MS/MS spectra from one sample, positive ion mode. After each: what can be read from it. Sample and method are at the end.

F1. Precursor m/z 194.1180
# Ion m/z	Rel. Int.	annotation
194.1173	1.000	precursor
135.0440	0.908	C8H7O2+ loss of C3H9N
164.9843	0.436
107.9601	0.322
58.0658	0.260	C3H8N+
81.0704	0.245	C6H9+
154.9416	0.241
109.9589	0.216
107.0494	0.203	C7H7O+ loss of C4H9NO
136.9310	0.186
79.0547	0.184	C6H7+
172.9527	0.180
93.0702	0.174	C7H9+
131.0016	0.170
81.0340	0.169	C5H5O+
149.0121	0.167
67.0548	0.164	C5H7+
95.0858	0.164	C7H11+ loss of C4H5NO2
91.0546	0.161	C7H7+
170.9137	0.152
56.9654	0.136
142.9820	0.133
151.9495	0.132
70.0657	0.127	C4H8N+
105.0702	0.120	C8H9+ loss of C3H7NO2
109.0650	0.116	C7H9O+ loss of C4H7NO
107.0858	0.113	C8H11+ loss of C3H5NO2
116.9635	0.110
188.9245	0.110
177.0069	0.107
72.9377	0.106
154.9816	0.101
89.0601	0.097
55.0550	0.093	C4H7+
95.0494	0.093	C6H7O+ loss of C5H9NO
166.9845	0.091
Which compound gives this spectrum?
Likely formula C11H15NO2 ([M+H]+, ion C11H16NO2+). (p = 0.71). Retention time: 415 s.

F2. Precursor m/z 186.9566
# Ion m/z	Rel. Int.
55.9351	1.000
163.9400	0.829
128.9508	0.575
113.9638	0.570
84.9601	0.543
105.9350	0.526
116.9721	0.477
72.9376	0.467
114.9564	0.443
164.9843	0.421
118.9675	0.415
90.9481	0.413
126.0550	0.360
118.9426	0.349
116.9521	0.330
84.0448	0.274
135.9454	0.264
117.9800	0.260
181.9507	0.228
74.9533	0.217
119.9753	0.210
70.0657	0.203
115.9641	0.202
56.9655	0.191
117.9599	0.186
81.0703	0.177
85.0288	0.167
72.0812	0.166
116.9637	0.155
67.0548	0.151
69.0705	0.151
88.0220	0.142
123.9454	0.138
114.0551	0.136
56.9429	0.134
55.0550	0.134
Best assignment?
Reads as inorganic or metal-containing ion. (p = 0.80). Retention time: 415 s.

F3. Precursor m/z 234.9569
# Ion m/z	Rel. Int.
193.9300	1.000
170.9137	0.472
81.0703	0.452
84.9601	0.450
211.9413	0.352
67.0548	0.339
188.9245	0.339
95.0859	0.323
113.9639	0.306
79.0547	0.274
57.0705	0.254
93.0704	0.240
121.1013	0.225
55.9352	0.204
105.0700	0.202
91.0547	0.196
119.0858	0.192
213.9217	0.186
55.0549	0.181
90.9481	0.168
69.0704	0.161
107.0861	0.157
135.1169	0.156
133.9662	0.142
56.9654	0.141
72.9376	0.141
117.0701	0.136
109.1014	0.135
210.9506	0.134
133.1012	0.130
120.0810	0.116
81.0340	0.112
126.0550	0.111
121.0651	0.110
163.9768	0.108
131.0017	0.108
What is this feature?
Reads as inorganic or metal-containing ion. A better scan would help confirm this. (p = 0.78). Retention time: 415 s.

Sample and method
Organism: Mus musculus
Instrument: Q Exactive Plus
Sample: health: uninfected; intestine segment position: A; treatment: none (uninfected); material: large intestine tissue; time: 10 days of treatment
Study: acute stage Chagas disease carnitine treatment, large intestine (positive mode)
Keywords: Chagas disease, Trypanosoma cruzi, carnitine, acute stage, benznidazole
